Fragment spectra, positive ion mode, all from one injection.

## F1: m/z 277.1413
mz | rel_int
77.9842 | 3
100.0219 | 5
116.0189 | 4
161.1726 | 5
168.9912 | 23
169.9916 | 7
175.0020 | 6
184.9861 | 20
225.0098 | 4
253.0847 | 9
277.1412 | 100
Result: Best ion formula, uncertain: C14H22NaO4+. This ion alone may not settle the call. RT = 187 s

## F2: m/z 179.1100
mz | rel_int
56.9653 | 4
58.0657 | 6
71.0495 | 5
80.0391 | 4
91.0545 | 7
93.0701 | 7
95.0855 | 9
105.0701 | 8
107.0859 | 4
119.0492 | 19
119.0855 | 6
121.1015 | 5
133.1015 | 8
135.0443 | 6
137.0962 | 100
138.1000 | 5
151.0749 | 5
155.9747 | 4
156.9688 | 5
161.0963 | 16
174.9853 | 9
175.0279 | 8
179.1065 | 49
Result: No confident match or formula. RT = 197 s

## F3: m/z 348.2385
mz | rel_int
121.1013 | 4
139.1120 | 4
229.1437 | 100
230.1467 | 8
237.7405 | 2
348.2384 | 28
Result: Best ion formula, uncertain: C17H34NO6+. Estimated probability 0.67. RT = 194 s.
Peaks:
  348.2384: C17H34NO6+ (precursor)
  229.1437: C12H21O4+

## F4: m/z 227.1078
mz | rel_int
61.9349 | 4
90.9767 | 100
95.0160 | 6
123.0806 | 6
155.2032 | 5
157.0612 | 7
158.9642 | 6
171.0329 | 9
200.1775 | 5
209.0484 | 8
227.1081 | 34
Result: No annotation. RT = 198 s

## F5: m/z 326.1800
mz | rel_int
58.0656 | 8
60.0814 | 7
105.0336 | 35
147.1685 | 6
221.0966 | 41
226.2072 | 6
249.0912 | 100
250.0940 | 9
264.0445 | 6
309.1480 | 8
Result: Small ions: 60.0814 C3H10N+, 58.0656 C3H8N+. RT = 190 s

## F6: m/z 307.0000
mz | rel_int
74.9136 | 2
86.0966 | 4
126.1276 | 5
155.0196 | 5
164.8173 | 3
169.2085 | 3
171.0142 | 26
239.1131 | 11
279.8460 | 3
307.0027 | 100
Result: Small ions: 86.0966 C5H12N+. RT = 182 s

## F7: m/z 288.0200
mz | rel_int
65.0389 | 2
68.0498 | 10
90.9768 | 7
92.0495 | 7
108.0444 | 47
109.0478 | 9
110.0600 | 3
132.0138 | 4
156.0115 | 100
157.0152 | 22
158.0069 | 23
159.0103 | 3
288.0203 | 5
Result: Tentatively Cc1onc(NS(=O)(=O)c2ccc(N)cc2)c1Cl (C10H10ClN3O3S, [M+H]+). Estimated probability 0.67. RT = 182 s.
Peaks:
  288.0203: C10H11ClN3O3S+ (precursor)
  156.0115: C6H6NO2S+
  108.0444: C6H6NO+
  92.0495: C6H6N+
  68.0498: C4H6N+
Possible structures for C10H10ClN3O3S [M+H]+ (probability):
  Cc1onc(NS(=O)(=O)c2ccc(N)cc2)c1Cl, p=0.67
  other, p=0.33

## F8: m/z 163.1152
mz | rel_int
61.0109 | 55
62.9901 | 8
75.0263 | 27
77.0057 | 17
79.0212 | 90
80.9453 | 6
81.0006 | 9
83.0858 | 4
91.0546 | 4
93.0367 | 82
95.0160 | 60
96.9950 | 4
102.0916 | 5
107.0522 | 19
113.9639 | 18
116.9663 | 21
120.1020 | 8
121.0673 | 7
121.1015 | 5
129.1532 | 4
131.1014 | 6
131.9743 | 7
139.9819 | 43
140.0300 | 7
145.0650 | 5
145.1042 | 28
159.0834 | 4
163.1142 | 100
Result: Ion C8H19OS+, likely [M+H]+ of C8H18OS; structure open. Estimated probability 0.89. RT = 179 s.
Peaks:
  163.1142: C8H19OS+ (precursor)
  145.1042: C8H17S+ (H2O lost)
  121.0673: C5H13OS+ (C3H6 lost)
  107.0522: C4H11OS+ (C4H8 lost)
  93.0367: C3H9OS+ (C5H10 lost)
  83.0858: C6H11+ (C2H8OS lost)
  79.0212: C2H7OS+ (C6H12 lost)
  77.0057: C2H5OS+ (C6H14 lost)
  75.0263: C3H7S+ (C5H12O lost)
  62.9901: CH3OS+
  61.0109: C2H5S+

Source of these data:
Organism: Rattus
MS platform: Q Exactive
Preparation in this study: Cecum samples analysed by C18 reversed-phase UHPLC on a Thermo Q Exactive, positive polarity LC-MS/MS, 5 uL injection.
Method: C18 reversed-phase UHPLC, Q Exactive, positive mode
Material: standard mix
Run type: standard
Dataset: SEED - Rat Cecum
Tags: SEED, CMI, rat, cecum
MassIVE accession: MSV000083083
